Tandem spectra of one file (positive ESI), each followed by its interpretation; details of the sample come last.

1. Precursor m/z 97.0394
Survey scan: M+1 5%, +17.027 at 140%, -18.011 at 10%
abundant (40-100%): 97.0396 [precursor]. less abundant (10-40%): 69.0449 [C3H5N2+ loss of CO]. low abundance (0-10%): 51.6445, 54.8398, 70.8405, 74.4435, 89.8326.
Likely formula C4H4N2O ([M+H]+, ion C4H5N2O+). A better scan would help confirm this. Estimated probability 0.90. Retention time: 1.2 min. CE 50.
Candidates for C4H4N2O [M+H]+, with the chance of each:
  Pyrimidone, Oc1ncccn1 (0.14)
  1H-imidazole-5-carbaldehyde, O=Cc1cnc[nH]1 (0.14)
  2-Hydroxypyrazine, O=c1cncc[nH]1 (0.03)
  other (0.69)

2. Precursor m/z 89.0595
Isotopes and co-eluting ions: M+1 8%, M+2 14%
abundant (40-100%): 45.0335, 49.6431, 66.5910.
Composition C4H9O2+; not identified further. A better scan would help confirm this. Some main peaks are unassigned, so the spectrum may be mixed. Retention time: 1.1 min. CE 50.

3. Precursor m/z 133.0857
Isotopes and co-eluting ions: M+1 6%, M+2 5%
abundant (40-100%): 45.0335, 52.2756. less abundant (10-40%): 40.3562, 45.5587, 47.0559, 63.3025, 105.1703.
Composition C6H13O3+; not identified further. A better scan would help confirm this. Some main peaks are unassigned, so the spectrum may be mixed. Retention time: 1.1 min. CE 50.

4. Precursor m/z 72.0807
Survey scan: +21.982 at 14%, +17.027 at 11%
abundant (40-100%): 72.0807 [precursor]. less abundant (10-40%): 44.0494 [C2H6N+ loss of C2H4], 48.1860, 55.0541 [C4H7+ loss of NH3]. low abundance (0-10%): 52.6507, 52.8605.
Likely formula C4H9N ([M+H]+, ion C4H10N+). Estimated probability 0.88. Retention time: 1.2 min. CE 50.
Candidates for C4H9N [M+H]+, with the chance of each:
  Pyrrolidine, C1CCNC1 (0.18)
  butan-1-imine, CCCC=N (0.03)
  other (0.79)

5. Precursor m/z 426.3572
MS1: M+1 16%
abundant (40-100%): 85.0284 [C4H5O2+]. less abundant (10-40%): 66.1299, 100.3474, 151.4251, 426.3577 [precursor].
Composition C25H48NO4+; not identified further. Class: Fatty Acyls. A better scan would help confirm this. Estimated probability 0.96. Retention time: 1.2 min. CE 50.

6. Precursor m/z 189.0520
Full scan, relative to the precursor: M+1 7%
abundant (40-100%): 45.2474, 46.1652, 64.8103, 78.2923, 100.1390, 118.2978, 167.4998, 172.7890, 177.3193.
Best ion formula, uncertain: C6H14KO4+. Another ion of the same compound would help confirm this. Some main peaks are unassigned, so the spectrum may be mixed. Retention time: 1.1 min. CE 50.

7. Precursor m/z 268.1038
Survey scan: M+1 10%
abundant (40-100%): 136.0616 [C5H6N5+ loss of C5H8O4]. less abundant (10-40%): 54.3533, 69.1679, 99.0446 [C5H7O2+ loss of C5H7N5O2].
Composition C10H14N5O4+; not identified further. A better scan would help confirm this. Estimated probability 0.94. Retention time: 1.2 min. CE 50.
Candidates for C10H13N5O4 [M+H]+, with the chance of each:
  2-(hydroxymethyl)-5-(2-imino-1H-purin-9-yl)oxolane-3,4-diol, N=c1nc2c(c[nH]1)ncn2C1OC(CO)C(O)C1O (0.17)
  Adenosine, Nc1ncnc2c1ncn2C1OC(CO)C(O)C1O (0.04)
  2-(6-aminopurin-9-yl)oxane-3,4,5-triol, Nc1ncnc2c1ncn2C1OCC(O)C(O)C1O (0.04)
  other (0.75)

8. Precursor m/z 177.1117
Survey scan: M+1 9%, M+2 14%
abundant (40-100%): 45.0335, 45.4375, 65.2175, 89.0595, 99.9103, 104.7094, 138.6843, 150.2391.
Composition C8H17O4+; not identified further. Some main peaks are unassigned, so the spectrum may be mixed. Retention time: 1.1 min. CE 50.

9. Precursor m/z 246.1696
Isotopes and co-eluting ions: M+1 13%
abundant (40-100%): 85.0285 [C4H5O2+ loss of C8H19NO2]. less abundant (10-40%): 67.0560, 92.4590, 105.4540, 187.0952.
Composition C12H24NO4+; not identified further. Estimated probability 0.99. Retention time: 1.1 min. CE 50.

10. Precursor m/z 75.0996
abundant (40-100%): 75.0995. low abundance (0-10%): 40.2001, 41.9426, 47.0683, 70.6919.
Composition C4H12N+; not identified further. What was isolated is the M+1 isotope of that ion. Retention time: 1.1 min. CE 50.

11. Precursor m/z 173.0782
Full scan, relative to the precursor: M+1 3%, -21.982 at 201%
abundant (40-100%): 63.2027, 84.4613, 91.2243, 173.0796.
Best ion formula, uncertain: C6H14NaO4+. Another ion of the same compound would help confirm this. Some main peaks are unassigned, so the spectrum may be mixed. Retention time: 1.2 min. CE 50.

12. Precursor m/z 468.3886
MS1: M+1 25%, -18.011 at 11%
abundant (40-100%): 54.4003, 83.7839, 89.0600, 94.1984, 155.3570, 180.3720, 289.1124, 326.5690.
Best ion formula, uncertain: C24H54NO7+. A better scan would help confirm this. Some main peaks are unassigned, so the spectrum may be mixed. Retention time: 1.1 min. CE 50.

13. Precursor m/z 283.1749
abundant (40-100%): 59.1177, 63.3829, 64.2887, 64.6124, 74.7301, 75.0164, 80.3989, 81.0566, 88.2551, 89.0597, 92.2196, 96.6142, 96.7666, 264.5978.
Best ion formula, uncertain: C12H27O7+. Some main peaks are unassigned, so the spectrum may be mixed. The spectrum may be mixed. Retention time: 1.1 min. CE 50.

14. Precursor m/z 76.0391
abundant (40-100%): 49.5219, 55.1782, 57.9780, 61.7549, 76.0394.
Best ion formula, uncertain: C2H6NO2+. A better scan would help confirm this. Some main peaks are unassigned, so the spectrum may be mixed. Retention time: 1.2 min. CE 50.

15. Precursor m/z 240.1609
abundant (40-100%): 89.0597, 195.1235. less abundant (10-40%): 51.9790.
Best ion formula, uncertain: C10H24NO5+. What was isolated is the M+2 isotope of that ion. Estimated probability 0.71. The spectrum may be mixed. Retention time: 1.1 min. CE 50.

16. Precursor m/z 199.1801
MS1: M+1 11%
abundant (40-100%): 74.0963 [C4H12N+ loss of C7H11NO]. less abundant (10-40%): 100.0758 [C5H10NO+ loss of C6H13N], 119.8702, 146.0555, 155.9937, 199.1817 [precursor].
Likely formula C11H22N2O ([M+H]+, ion C11H23N2O+). Class: Organic carbonic acids and derivatives. Estimated probability 0.81. Retention time: 1.1 min. CE 50.
Candidates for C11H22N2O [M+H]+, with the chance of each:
  3-cyclohexyl-1,1-diethylurea, CCN(CC)C(=O)NC1CCCCC1 (0.37)
  other (0.63)

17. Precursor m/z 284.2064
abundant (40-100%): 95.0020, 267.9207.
Best ion formula, uncertain: C12H30NO6+. A better scan would help confirm this. Some main peaks are unassigned, so the spectrum may be mixed. The spectrum may be mixed. Retention time: 1.2 min. CE 50.

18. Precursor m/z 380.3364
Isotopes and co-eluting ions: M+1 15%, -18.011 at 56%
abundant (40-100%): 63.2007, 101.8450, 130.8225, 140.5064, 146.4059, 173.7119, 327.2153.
Best ion formula, uncertain: C20H46NO5+. Another ion of the same compound would help confirm this. Some main peaks are unassigned, so the spectrum may be mixed. Retention time: 1.1 min. CE 50.

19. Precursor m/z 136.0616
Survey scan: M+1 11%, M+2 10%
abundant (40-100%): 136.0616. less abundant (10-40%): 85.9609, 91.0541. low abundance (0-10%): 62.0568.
Best ion formula, uncertain: C5H6N5+. Retention time: 1.1 min. CE 50.

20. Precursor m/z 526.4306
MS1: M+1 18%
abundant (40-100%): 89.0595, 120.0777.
Tentatively CCCCCCCCCCCCCOCCOCCOCCOCCOCCOCCOCCO or a related isomer (C27H56O8, [M+NH4]+). Class: Organooxygen compounds. A better scan would help confirm this. Estimated probability 0.65. Retention time: 1.2 min. CE 50.
Candidates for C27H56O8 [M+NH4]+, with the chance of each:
  CCCCCCCCCCCCCOCCOCCOCCOCCOCCOCCOCCO (0.65)
  CC(C)CCCCCCCCCCOCCOCCOCCOCCOCCOCCOCCO (0.03)
  other (0.32)

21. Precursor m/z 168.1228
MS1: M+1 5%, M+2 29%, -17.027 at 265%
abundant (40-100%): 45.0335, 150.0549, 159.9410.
Best ion formula, uncertain: C6H18NO4+. Retention time: 1.2 min. CE 50.

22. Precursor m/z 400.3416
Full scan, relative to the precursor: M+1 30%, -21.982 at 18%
abundant (40-100%): 85.0282 [C4H5O2+]. less abundant (10-40%): 123.4571, 129.5031, 164.5138, 400.3412 [precursor].
Composition C23H46NO4+; not identified further. Class: Fatty Acyls. A better scan would help confirm this. Estimated probability 0.98. Retention time: 1.1 min. CE 50.

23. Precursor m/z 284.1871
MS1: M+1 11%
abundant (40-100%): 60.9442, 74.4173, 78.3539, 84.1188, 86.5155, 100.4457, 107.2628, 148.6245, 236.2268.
Best ion formula, uncertain: C12H28NO6+. What was isolated is the M+2 isotope of that ion. Retention time: 1.1 min. CE 50.

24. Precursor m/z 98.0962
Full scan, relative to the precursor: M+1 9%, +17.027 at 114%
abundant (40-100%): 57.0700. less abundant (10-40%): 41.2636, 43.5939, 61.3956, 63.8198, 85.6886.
Composition C6H12N+; not identified further. A better scan would help confirm this. Retention time: 1.2 min. CE 50.

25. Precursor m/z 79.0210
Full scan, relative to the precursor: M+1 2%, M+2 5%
abundant (40-100%): 79.0211 [precursor]. less abundant (10-40%): 61.0106 [C2H5S+ loss of H2O], 63.9977. low abundance (0-10%): 42.0338, 46.9950, 62.0183, 62.9899 [CH3OS+ loss of CH4].
Likely Dimethyl sulfoxide, C[S+](C)[O-] (C2H6OS, [M+H]+). Estimated probability 0.77. Retention time: 1.2 min. CE 50.
Candidates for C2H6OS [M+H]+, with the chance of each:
  Dimethyl sulfoxide, C[S+](C)[O-] (0.77)
  other (0.23)

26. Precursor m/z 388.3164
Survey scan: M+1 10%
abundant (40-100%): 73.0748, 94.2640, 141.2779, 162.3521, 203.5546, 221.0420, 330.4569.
Best ion formula, uncertain: C20H42N3O4+. Another ion of the same compound would help confirm this. Some main peaks are unassigned, so the spectrum may be mixed. Retention time: 1.1 min. CE 50.

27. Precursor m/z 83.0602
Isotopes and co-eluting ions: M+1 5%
abundant (40-100%): 42.0338 [C2H4N+ loss of C2H3N]. less abundant (10-40%): 83.0603 [precursor]. low abundance (0-10%): 42.8996, 45.4992, 57.8047.
Composition C4H7N2+; not identified further. A better scan would help confirm this. Estimated probability 0.97. Retention time: 1.1 min. CE 50.

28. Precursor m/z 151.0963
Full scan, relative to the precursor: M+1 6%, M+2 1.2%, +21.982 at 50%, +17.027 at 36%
abundant (40-100%): 45.0334 [C2H5O+ loss of C4H10O3]. less abundant (10-40%): 42.0338, 89.0597 [C4H9O2+ loss of C2H6O2]. low abundance (0-10%): 64.8963, 68.0426, 95.0684, 123.0633.
Likely Triethylene glycol, OCCOCCOCCO (C6H14O4, [M+H]+). Class: Organooxygen compounds. A better scan would help confirm this. Estimated probability 0.72. Retention time: 1.2 min. CE 50.
Candidates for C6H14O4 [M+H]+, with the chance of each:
  Triethylene glycol, OCCOCCOCCO (0.72)
  other (0.28)

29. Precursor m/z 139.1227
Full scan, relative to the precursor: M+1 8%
abundant (40-100%): 139.1230 [precursor]. less abundant (10-40%): 111.0921 [C6H11N2+ loss of C2H4], 121.0398. low abundance (0-10%): 42.0339 [C2H4N+ loss of C6H11N], 57.0451 [C2H5N2+ loss of C6H10], 70.0651 [C4H8N+ loss of C4H7N], 74.1091, 98.0968 [C6H12N+ loss of C2H3N].
Composition C8H15N2+; not identified further. Estimated probability 0.92. Retention time: 1.2 min. CE 50.

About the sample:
Organism or sample type: Homo sapiens (uninfected)
MS platform: Thermo Orbitrap Exploris 240
Time: 12 h
Material: red blood cells
Health: uninfected
Treatment: vehicle (DMSO)
Run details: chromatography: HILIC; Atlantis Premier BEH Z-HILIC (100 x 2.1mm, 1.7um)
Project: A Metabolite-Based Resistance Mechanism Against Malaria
